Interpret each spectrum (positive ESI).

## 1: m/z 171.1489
171.149  100.0 [C9H19N2O+ precursor]
89.072  44.0 [C3H9N2O+ (loss of C6H10)]
72.045  16.6 [C3H6NO+ (loss of C6H13N)]
83.086  4.6 [C6H11+ (loss of C3H8N2O)]
157.018  3.9
93.058  2.3
92.050  2.0 [C6H6N+ (loss of C3H13NO)]
158.018  2.0
69.919  1.6
106.964  1.3
Annotation: Tentatively 3-Cyclohexyl-1,1-dimethylurea, CN(C)C(=O)NC1CCCCC1 (C9H18N2O, [M+H]+). Confidence 0.65. Retention time: 0.4 min. Collision energy 30.
Structure candidates for C9H18N2O [M+H]+, most likely first: 3-Cyclohexyl-1,1-dimethylurea, CN(C)C(=O)NC1CCCCC1, p=65%; something else, p=35%

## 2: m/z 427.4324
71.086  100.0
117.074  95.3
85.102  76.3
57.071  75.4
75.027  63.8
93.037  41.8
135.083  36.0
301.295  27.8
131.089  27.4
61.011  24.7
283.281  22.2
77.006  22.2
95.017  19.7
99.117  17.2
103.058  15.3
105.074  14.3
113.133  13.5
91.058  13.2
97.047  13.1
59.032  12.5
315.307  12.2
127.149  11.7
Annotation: Small ions: 127.149 C9H19+, 113.133 C8H17+, 99.117 C7H15+, 85.102 C6H13+, 71.086 C5H11+. Retention time: 0.4 min. Collision energy 30.

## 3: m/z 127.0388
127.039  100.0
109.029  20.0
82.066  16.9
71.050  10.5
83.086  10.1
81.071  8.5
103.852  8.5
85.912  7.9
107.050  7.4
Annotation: Tentative composition C6H7O3+. Retention time: 0.4 min. Collision energy 30.

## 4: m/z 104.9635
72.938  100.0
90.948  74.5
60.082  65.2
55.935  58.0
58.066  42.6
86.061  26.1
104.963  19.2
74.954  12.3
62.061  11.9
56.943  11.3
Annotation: Reads as iron adduct ion (FeCH5O2+). Confidence 0.97. Retention time: 0.4 min. Collision energy 30.

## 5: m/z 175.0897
88.022  100.0 [C3H6NS+ (loss of C4H9NO)]
130.033  91.3 [C5H8NOS+ (loss of C2H7N)]
175.090  13.4 [C7H15N2OS+ precursor]
114.957  8.7
117.980  7.1
161.009  5.5
115.964  4.4
116.973  4.3
132.967  3.4
Annotation: Likely formula C7H14N2OS ([M+H]+, ion C7H15N2OS+). Confidence 0.89. Retention time: 0.4 min. Collision energy 30.
Structure candidates for C7H14N2OS [M+H]+, most likely first: N,N-dimethylmorpholine-4-carbothioamide, CN(C)C(=S)N1CCOCC1, p=37%; something else, p=63%

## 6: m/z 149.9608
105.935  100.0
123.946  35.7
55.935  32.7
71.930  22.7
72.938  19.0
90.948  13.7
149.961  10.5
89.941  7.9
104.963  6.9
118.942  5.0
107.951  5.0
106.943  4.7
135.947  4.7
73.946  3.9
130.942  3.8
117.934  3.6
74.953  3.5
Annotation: Likely inorganic or metal-containing ion. Confidence 0.80. Retention time: 0.4 min. Collision energy 30.

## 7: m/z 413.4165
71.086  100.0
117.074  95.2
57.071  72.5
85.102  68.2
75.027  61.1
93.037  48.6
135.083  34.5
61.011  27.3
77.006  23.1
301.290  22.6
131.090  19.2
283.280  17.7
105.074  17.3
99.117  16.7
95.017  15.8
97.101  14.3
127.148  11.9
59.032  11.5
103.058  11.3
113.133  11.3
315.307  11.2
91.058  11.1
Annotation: Small ions: 113.133 C8H17+, 99.117 C7H15+, 97.101 C7H13+, 85.102 C6H13+, 71.086 C5H11+. Retention time: 0.4 min. Collision energy 30.

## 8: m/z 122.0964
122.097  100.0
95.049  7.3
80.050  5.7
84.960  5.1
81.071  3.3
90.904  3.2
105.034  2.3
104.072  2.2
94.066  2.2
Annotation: Composition C8H12N+; not identified further. This scan alone may not settle the call. Retention time: 0.4 min. Collision energy 30.

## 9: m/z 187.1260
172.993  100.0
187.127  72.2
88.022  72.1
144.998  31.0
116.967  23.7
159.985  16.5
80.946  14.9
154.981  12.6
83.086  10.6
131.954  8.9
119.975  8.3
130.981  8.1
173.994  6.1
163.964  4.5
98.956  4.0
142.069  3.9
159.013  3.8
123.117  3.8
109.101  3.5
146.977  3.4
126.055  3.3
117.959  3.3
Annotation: Likely formula C9H18N2S ([M+H]+, ion C9H19N2S+). Much of the strong signal is not assigned to this ion. Retention time: 0.4 min. Collision energy 30.

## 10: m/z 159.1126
72.045  100.0 [C3H6NO+ (loss of C4H9NO)]
114.055  49.3 [C5H8NO2+ (loss of C2H7N)]
144.998  8.8
72.938  8.7
130.981  7.9
141.959  5.1
116.967  4.9
90.948  4.2
131.974  3.9
70.030  3.6
156.997  3.3
Annotation: Tentatively N,N-dimethylmorpholine-4-carboxamide, CN(C)C(=O)N1CCOCC1 or a related isomer (C7H14N2O2, [M+H]+). Confidence 0.51. Retention time: 0.4 min. Collision energy 30.
Structure candidates for C7H14N2O2 [M+H]+, most likely first: N,N-dimethylmorpholine-4-carboxamide, CN(C)C(=O)N1CCOCC1, p=40%; something else, p=60%

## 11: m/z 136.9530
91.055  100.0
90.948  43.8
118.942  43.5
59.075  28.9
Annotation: Reads as iron adduct ion (FeCH5O4+). This scan alone may not settle the call. Confidence 0.93. Retention time: 0.4 min. Collision energy 30.

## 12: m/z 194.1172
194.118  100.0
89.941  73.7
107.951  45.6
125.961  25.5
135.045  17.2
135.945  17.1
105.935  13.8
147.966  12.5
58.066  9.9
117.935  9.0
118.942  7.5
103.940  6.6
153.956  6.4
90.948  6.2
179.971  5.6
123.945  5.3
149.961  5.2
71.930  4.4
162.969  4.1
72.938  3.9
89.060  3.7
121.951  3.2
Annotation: Tentative composition C11H16NO2+. Much of the strong signal is not assigned to this ion. The spectrum may be mixed. Retention time: 0.4 min. Collision energy 30.

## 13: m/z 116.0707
88.076  100.0 [C4H10NO+ (loss of CO)]
70.066  79.2 [C4H8N+ (loss of CH2O2)]
116.071  64.3 [C5H10NO2+ precursor]
72.045  64.0 [C3H6NO+ (loss of C2H4O)]
84.045  41.1 [C4H6NO+ (loss of CH4O)]
84.960  27.5
56.051  18.2 [C3H6N+ (loss of C2H4O2)]
99.045  9.0 [C5H7O2+ (loss of NH3)]
71.050  8.9 [C4H7O+ (loss of CH3NO)]
69.071  5.3
89.080  4.6
97.065  4.2
Annotation: Likely formula C5H9NO2 ([M+H]+, ion C5H10NO2+). Confidence 0.77. Retention time: 0.4 min. Collision energy 30.

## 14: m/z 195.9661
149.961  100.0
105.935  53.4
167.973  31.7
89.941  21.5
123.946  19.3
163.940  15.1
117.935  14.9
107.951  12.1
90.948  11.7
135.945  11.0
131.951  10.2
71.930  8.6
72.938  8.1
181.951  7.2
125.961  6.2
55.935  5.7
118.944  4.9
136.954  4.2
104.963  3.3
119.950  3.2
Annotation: Likely inorganic or metal-containing ion. Confidence 0.80. Retention time: 0.4 min. Collision energy 30.

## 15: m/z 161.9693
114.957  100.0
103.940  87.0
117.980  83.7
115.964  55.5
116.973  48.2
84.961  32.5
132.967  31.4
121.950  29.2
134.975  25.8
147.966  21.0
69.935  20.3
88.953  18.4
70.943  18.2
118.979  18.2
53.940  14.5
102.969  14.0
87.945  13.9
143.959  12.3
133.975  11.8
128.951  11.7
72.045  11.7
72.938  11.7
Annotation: Likely inorganic or metal-containing ion. Confidence 0.80. Retention time: 0.4 min. Collision energy 30.

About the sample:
Organism or sample type: Homo sapiens
MS platform: Agilent 6545 QTOF
Genotype: control (empty vector)
Extract: 80% methanol
Material: breast cancer cells
Strain: MDA-MB-231
Sample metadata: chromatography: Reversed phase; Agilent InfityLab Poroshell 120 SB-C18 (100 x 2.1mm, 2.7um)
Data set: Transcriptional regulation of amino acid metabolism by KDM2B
